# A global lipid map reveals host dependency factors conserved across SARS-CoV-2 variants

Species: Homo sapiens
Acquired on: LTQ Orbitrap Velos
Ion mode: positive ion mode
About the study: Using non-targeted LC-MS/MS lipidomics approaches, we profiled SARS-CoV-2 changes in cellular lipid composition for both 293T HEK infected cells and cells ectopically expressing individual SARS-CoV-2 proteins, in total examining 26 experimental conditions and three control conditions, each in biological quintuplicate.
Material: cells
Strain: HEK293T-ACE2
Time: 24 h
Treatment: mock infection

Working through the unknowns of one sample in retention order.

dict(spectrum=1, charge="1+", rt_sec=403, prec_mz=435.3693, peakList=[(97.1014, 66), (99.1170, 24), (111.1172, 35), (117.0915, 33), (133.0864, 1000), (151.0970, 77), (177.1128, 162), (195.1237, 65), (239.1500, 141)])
Tentatively CCCCCCCCCCCCCCOCCOCCOCCOCCOCCO or a related isomer (C24H50O6, [M+H]+).
Fragment ions: m/z 239.1500 C10H23O6+ (loss of C14H28); m/z 195.1237 C8H19O5+; m/z 151.0970 C6H15O4+; m/z 97.1014 C7H13+
Candidates for C24H50O6 [M+H]+, with the chance of each: CCCCCCCCCCCCCCOCCOCCOCCOCCOCCO (0.54); something else (0.46)

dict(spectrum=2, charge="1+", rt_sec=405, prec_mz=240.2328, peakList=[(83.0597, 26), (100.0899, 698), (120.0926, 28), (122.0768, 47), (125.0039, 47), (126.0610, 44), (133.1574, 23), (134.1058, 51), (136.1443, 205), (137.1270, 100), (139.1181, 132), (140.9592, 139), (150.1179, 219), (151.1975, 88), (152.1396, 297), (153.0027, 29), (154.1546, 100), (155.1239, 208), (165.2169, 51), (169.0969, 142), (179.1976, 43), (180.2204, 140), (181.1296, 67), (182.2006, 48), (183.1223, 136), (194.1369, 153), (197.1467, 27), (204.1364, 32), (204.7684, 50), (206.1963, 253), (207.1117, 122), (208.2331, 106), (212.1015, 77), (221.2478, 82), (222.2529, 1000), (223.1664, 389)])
Tentative composition C15H30NO+. A better scan would help confirm this. Much of the strong signal is not assigned to this ion.

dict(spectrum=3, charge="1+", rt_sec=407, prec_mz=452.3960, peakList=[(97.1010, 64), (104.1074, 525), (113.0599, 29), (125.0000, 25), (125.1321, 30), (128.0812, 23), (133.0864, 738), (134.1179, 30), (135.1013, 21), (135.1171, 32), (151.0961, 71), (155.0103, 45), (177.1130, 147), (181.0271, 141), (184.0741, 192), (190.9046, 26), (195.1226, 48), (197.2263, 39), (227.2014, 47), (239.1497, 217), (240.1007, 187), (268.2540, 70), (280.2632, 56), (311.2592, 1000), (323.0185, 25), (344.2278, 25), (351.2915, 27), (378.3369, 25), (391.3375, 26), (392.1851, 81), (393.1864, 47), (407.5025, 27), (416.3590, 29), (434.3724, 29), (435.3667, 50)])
Ion formula C24H54NO6+; adduct and structure open.
Fragment ions: m/z 239.1497 C10H23O6+; m/z 227.2014 C14H27O2+; m/z 195.1226 C8H19O5+; m/z 97.1010 C7H13+

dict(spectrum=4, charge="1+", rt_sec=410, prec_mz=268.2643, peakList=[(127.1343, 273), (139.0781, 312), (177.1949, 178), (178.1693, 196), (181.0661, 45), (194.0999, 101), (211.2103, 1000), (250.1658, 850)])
Tentative composition C17H34NO+. A better scan would help confirm this. Much of the strong signal is not assigned to this ion.

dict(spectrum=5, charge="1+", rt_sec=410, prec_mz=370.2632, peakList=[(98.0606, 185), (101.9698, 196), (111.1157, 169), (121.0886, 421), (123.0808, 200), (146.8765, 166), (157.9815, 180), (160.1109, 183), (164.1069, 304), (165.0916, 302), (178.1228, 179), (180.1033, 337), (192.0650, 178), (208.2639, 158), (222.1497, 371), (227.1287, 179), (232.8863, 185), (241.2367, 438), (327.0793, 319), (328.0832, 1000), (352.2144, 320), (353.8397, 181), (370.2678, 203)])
Fragments with one fitting formula: 123.0808 C8H11O+, 98.0606 C5H8NO+. Formula: undetermined. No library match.

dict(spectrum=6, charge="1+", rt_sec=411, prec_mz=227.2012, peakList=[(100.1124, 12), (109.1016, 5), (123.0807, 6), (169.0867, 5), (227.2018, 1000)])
Likely formula C14H26O2 ([M+H]+, ion C14H27O2+).

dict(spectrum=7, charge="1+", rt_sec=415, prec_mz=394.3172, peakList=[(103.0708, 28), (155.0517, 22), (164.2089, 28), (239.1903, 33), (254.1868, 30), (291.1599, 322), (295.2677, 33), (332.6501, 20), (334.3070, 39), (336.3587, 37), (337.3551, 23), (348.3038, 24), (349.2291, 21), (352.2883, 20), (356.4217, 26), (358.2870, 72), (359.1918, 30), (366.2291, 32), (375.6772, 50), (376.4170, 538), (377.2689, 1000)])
Ion formula C20H44NO6+; adduct and structure open. A better scan would help confirm this. Much of the strong signal is not assigned to this ion.

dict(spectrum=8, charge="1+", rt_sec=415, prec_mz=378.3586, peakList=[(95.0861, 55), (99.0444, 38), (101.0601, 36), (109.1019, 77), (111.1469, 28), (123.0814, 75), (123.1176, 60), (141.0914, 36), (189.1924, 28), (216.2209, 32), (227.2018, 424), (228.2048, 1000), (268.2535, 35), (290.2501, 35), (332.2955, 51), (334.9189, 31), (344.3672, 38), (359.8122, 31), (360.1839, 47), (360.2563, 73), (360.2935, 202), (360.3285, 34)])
Fragments with one fitting formula: 123.1176 C9H15+, 123.0814 C8H11O+, 109.1019 C8H13+, 95.0861 C7H11+. Formula: undetermined. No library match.
